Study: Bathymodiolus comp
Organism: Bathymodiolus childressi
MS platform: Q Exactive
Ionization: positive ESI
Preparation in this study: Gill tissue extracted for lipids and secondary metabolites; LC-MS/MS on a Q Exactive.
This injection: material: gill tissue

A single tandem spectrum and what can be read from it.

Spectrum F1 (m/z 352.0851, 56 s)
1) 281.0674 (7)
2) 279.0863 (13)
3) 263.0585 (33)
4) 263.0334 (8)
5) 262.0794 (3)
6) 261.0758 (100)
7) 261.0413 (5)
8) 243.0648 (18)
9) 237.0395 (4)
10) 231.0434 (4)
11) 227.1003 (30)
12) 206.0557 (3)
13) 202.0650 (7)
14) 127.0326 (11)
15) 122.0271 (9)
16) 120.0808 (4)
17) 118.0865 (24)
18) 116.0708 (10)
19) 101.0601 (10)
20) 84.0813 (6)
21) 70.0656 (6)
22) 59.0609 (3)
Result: Fragments with one fitting formula: 118.0865 C5H12NO2+, 116.0708 C5H10NO2+, 101.0601 C5H9O2+, 84.0813 C5H10N+, 70.0656 C4H8N+.
